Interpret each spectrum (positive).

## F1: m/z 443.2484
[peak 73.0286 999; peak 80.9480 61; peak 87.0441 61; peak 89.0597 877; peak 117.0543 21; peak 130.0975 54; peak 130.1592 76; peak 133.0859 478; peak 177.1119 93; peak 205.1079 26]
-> Likely formula C19H38O11 ([M+H]+, ion C19H39O11+). RT 223 s.
Peak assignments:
  m/z 177.1119 C8H17O4+
  m/z 89.0597 C4H9O2+
  m/z 87.0441 C4H7O2+
  m/z 73.0286 C3H5O2+
Chance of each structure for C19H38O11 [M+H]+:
  O=COCCOCCOCCOCCOCCOCCOCCOCCOCCO (in silico) (17%)
  O=C(O)CCOCCOCCOCCOCCOCCOCCOCCOCCO (5%)
  not listed (78%)

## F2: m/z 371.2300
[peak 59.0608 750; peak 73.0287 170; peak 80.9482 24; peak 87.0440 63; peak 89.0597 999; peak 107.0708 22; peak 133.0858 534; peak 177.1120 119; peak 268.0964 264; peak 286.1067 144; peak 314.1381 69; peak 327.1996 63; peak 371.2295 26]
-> Small ions: 89.0597 C4H9O2+, 87.0440 C4H7O2+, 73.0287 C3H5O2+, 59.0608 C2H7N2+. RT 224 s.

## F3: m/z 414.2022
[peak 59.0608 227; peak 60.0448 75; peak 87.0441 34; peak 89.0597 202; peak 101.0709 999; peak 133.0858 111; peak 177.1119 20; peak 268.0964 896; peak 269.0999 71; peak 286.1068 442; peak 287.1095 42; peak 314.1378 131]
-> Small ions: 101.0709 C4H9N2O+, 89.0597 C4H9O2+, 60.0448 C2H6NO+, 59.0608 C2H7N2+. Tentative formulas, best first: C22H28N3O5+ (92% of fragment height). RT 227 s.

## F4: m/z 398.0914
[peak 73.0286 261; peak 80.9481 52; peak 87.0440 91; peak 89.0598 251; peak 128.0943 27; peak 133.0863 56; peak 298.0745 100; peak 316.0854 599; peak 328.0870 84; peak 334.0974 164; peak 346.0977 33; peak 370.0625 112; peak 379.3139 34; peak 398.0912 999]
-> Small ions: 89.0598 C4H9O2+, 87.0440 C4H7O2+, 73.0286 C3H5O2+. RT 227 s.

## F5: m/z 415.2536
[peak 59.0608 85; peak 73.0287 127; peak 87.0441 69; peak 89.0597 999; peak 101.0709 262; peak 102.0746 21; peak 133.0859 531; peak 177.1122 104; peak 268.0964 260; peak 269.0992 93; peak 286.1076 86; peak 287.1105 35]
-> Likely Nonaethylene glycol, OCCOCCOCCOCCOCCOCCOCCOCCOCCO (C18H38O10, [M+H]+). Class: Organooxygen compounds. A better scan would help confirm this. RT 228 s.
Peak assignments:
  m/z 177.1122 C8H17O4+
  m/z 89.0597 C4H9O2+
  m/z 87.0441 C4H7O2+
  m/z 73.0287 C3H5O2+
Chance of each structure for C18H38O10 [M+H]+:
  Nonaethylene glycol, OCCOCCOCCOCCOCCOCCOCCOCCOCCO (83%)
  not listed (17%)

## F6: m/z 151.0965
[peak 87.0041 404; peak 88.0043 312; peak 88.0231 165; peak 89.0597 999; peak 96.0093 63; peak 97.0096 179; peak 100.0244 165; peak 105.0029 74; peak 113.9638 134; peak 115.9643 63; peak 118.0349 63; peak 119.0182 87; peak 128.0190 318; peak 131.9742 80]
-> Likely Triethylene glycol, OCCOCCOCCO (C6H14O4, [M+H]+). Much of the strong signal is not assigned to this ion. RT 232 s.

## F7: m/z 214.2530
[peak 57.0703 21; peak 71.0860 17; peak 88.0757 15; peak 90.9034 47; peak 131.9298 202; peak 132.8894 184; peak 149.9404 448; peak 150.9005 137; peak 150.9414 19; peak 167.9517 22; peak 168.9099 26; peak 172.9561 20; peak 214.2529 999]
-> Tentative composition C14H32N+. RT 233 s.

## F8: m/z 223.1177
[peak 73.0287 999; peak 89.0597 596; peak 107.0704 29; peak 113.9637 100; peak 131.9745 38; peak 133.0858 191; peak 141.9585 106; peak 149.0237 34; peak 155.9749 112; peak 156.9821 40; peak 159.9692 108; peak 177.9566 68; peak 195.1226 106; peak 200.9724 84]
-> [M+H]+ of C9H18O6; best candidate, uncertain: 2-[2-[2-(2-hydroxyethoxy)ethoxy]ethoxy]ethyl formate, O=COCCOCCOCCOCCO. RT 234 s.
Peak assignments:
  m/z 195.1226 C8H19O5+
  m/z 89.0597 C4H9O2+
  m/z 73.0287 C3H5O2+
Chance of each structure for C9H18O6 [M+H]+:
  2-[2-[2-(2-hydroxyethoxy)ethoxy]ethoxy]ethyl formate, O=COCCOCCOCCOCCO (51%)
  not listed (49%)

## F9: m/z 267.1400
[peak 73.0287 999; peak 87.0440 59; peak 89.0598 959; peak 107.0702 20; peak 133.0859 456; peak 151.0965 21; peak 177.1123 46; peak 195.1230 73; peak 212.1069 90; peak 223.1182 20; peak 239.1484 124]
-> Small ions: 89.0598 C4H9O2+, 87.0440 C4H7O2+, 73.0287 C3H5O2+. RT 236 s.

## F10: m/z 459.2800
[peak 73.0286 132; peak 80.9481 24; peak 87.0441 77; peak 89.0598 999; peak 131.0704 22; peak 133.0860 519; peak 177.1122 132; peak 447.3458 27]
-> [M+H]+ of C20H42O11; best candidate, uncertain: decaethylene glycol, OCCOCCOCCOCCOCCOCCOCCOCCOCCOCCO. RT 238 s.
Peak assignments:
  m/z 177.1122 C8H17O4+
  m/z 89.0598 C4H9O2+
  m/z 87.0441 C4H7O2+
  m/z 73.0286 C3H5O2+
Chance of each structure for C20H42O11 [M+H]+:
  decaethylene glycol, OCCOCCOCCOCCOCCOCCOCCOCCOCCOCCO (67%)
  not listed (33%)

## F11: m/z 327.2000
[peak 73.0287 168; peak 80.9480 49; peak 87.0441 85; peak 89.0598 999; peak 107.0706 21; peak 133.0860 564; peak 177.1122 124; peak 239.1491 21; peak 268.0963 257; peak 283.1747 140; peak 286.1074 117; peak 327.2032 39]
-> Likely heptaethylene glycol, OCCOCCOCCOCCOCCOCCOCCO (C14H30O8, [M+H]+). RT 243 s.
Peak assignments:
  m/z 327.2032 C14H31O8+ precursor
  m/z 283.1747 C12H27O7+
  m/z 177.1122 C8H17O4+
  m/z 89.0598 C4H9O2+
  m/z 87.0441 C4H7O2+
  m/z 73.0287 C3H5O2+
Chance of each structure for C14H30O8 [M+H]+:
  heptaethylene glycol, OCCOCCOCCOCCOCCOCCOCCO (73%)
  not listed (27%)

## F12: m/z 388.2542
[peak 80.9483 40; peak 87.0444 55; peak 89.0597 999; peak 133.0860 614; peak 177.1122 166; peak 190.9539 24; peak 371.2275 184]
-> Likely Octaethylene glycol, OCCOCCOCCOCCOCCOCCOCCOCCO (C16H34O9, [M+NH4]+). Class: Organooxygen compounds. RT 244 s.
Peak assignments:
  m/z 371.2275 C16H35O9+
  m/z 177.1122 C8H17O4+
  m/z 89.0597 C4H9O2+
  m/z 87.0444 C4H7O2+
Chance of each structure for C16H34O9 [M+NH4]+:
  Octaethylene glycol, OCCOCCOCCOCCOCCOCCOCCOCCO (78%)
  not listed (22%)

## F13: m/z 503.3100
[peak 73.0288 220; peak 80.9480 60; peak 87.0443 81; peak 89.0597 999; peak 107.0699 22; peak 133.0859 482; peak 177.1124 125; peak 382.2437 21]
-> Tentative composition C28H43N2O6+. A better scan would help confirm this. RT 246 s.
Peak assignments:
  m/z 87.0443 C4H7O2+
  m/z 73.0288 C3H5O2+

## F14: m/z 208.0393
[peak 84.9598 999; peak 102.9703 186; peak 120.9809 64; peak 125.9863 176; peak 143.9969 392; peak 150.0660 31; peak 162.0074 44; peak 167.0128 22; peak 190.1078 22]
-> Reads as calcium adduct ion (CaC7H10N3O2+). RT 246 s.

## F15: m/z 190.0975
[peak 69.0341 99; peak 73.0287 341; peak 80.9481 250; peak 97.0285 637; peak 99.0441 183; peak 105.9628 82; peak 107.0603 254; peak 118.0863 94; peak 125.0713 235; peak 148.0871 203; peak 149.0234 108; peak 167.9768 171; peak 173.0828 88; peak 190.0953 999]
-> Mass differences fit C2H2O to 148.0871. Small ions: 148.0871 C8H10N3+, 107.0603 C6H7N2+, 69.0341 C4H5O+. RT 248 s.

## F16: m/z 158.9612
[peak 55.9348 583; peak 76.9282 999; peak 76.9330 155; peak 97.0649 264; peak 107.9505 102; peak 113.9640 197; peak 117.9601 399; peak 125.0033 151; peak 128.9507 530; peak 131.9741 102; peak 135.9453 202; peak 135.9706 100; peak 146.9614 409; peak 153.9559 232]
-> Likely inorganic or metal-containing ion. RT 248 s.

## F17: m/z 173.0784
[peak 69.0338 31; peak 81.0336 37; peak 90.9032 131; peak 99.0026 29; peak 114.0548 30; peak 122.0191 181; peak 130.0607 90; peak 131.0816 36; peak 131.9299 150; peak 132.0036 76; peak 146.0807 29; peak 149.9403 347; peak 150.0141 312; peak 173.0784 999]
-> Tentative composition C6H14NaO4+. Much of the strong signal is not assigned to this ion. RT 254 s.

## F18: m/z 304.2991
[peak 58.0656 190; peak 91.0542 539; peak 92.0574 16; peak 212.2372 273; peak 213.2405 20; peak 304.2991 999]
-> Likely Benzododecinium, CCCCCCCCCCCC[N+](C)(C)Cc1ccccc1 or a close isomer (C21H38N, [M]+). Class: Benzene and substituted derivatives. RT 254 s.
Peak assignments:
  m/z 304.2991 C21H38N+ precursor
  m/z 212.2372 C14H30N+
  m/z 91.0542 C7H7+
  m/z 58.0656 C3H8N+
Chance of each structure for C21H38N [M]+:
  Benzododecinium, CCCCCCCCCCCC[N+](C)(C)Cc1ccccc1 (70%)
  not listed (30%)

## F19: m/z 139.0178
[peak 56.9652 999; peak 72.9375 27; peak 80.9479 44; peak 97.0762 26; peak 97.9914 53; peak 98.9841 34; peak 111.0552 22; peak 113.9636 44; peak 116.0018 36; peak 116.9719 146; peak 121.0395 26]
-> Likely inorganic or metal-containing ion. RT 254 s.

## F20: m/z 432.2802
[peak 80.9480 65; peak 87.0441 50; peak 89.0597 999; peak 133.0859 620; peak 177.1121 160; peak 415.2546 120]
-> Likely Nonaethylene glycol, OCCOCCOCCOCCOCCOCCOCCOCCOCCO (C18H38O10, [M+NH4]+). Class: Organooxygen compounds. RT 255 s.
Peak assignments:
  m/z 415.2546 C18H39O10+
  m/z 177.1121 C8H17O4+
  m/z 89.0597 C4H9O2+
  m/z 87.0441 C4H7O2+
Chance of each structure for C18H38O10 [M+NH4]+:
  Nonaethylene glycol, OCCOCCOCCOCCOCCOCCOCCOCCOCCO (88%)
  not listed (12%)

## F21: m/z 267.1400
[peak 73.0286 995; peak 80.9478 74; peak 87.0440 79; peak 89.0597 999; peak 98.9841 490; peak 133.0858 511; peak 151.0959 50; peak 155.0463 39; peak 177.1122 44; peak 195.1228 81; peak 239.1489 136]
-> Small ions: 89.0597 C4H9O2+, 87.0440 C4H7O2+, 73.0286 C3H5O2+. RT 258 s.

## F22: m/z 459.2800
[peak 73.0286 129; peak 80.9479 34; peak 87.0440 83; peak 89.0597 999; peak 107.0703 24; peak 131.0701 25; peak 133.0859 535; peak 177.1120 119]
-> [M+H]+ of C20H42O11; best candidate, uncertain: decaethylene glycol, OCCOCCOCCOCCOCCOCCOCCOCCOCCOCCO. RT 259 s.
Peak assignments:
  m/z 177.1120 C8H17O4+
  m/z 89.0597 C4H9O2+
  m/z 87.0440 C4H7O2+
  m/z 73.0286 C3H5O2+
Chance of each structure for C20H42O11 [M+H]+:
  decaethylene glycol, OCCOCCOCCOCCOCCOCCOCCOCCOCCOCCO (67%)
  not listed (33%)

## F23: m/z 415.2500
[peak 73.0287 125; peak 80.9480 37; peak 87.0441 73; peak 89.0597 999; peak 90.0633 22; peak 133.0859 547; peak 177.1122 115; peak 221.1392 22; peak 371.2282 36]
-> Tentative formulas, best first: C22H39O5S+ (80% of fragment height). The first would be C22H38O5S as [M+H]+. Under C22H39O5S+: fragment formulas: 87.0441 C4H7O2+, 73.0287 C3H5O2+. RT 262 s.

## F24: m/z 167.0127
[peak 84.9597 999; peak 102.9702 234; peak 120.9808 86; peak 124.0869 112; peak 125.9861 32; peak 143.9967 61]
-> Reads as calcium adduct ion (CaC5H7N2O2+). RT 262 s.

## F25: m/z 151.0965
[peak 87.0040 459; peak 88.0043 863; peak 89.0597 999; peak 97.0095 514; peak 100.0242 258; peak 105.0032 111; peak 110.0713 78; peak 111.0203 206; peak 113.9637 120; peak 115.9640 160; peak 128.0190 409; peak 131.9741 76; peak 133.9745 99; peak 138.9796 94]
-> Likely Triethylene glycol, OCCOCCOCCO (C6H14O4, [M+H]+). Much of the strong signal is not assigned to this ion. RT 263 s.

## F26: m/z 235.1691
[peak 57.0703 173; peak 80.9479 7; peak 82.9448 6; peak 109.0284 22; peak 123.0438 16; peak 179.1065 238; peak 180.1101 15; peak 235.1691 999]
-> Likely 3,5-Ditert-butyl-4-hydroxybenzaldehyde, CC(C)(C)c1cc(C=O)cc(C(C)(C)C)c1O (C15H22O2, [M+H]+). RT 264 s.
Peak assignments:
  m/z 235.1691 C15H23O2+ precursor
  m/z 179.1065 C11H15O2+
  m/z 123.0438 C7H7O2+
  m/z 109.0284 C6H5O2+
  m/z 57.0703 C4H9+
Chance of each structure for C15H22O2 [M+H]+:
  3,5-Ditert-butyl-4-hydroxybenzaldehyde, CC(C)(C)c1cc(C=O)cc(C(C)(C)C)c1O (88%)
  3,5-Di-tert-butylsalicylaldehyde, CC(C)(C)c1cc(C=O)c(O)c(C(C)(C)C)c1 (6%)
  not listed (6%)

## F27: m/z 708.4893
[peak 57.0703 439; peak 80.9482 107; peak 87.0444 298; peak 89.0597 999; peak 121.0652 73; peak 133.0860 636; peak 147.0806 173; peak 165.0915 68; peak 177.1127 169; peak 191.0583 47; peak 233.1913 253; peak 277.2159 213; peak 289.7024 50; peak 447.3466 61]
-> Likely Octoxynol-11, CC(C)(C)CC(C)(C)c1ccc(OCCOCCOCCOCCOCCOCCOCCOCCOCCOCCOCCO)cc1 (C36H66O12, [M+NH4]+). RT 266 s.
Peak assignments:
  m/z 277.2159 C18H29O2+
  m/z 177.1127 C8H17O4+
  m/z 165.0915 C10H13O2+
  m/z 147.0806 C10H11O+
  m/z 121.0652 C8H9O+
  m/z 89.0597 C4H9O2+
  m/z 87.0444 C4H7O2+
  m/z 57.0703 C4H9+
Chance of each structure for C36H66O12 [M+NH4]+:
  Octoxynol-11, CC(C)(C)CC(C)(C)c1ccc(OCCOCCOCCOCCOCCOCCOCCOCCOCCOCCOCCO)cc1 (75%)
  CCCCCCCCc1ccc(OCCOCCOCCOCCOCCOCCOCCOCCOCCOCCOCCO)cc1 (3%)
  not listed (22%)

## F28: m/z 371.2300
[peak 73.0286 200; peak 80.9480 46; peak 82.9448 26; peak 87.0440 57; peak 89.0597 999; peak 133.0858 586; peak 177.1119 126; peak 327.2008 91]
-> Small ions: 89.0597 C4H9O2+, 87.0440 C4H7O2+, 73.0286 C3H5O2+. RT 267 s.

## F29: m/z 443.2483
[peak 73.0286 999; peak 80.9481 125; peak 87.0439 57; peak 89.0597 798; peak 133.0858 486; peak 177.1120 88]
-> Likely formula C19H38O11 ([M+H]+, ion C19H39O11+). RT 267 s.
Peak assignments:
  m/z 177.1120 C8H17O4+
  m/z 89.0597 C4H9O2+
  m/z 87.0439 C4H7O2+
  m/z 73.0286 C3H5O2+
Chance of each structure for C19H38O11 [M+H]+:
  O=COCCOCCOCCOCCOCCOCCOCCOCCOCCO (in silico) (17%)
  O=C(O)CCOCCOCCOCCOCCOCCOCCOCCOCCO (5%)
  not listed (78%)

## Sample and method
Instrument: Q Exactive
Preparation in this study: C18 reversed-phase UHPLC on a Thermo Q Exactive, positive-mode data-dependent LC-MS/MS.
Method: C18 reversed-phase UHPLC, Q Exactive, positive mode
Run type: standard
Material: standard mix
Dataset: EMP 500 Metabolomics
Tags: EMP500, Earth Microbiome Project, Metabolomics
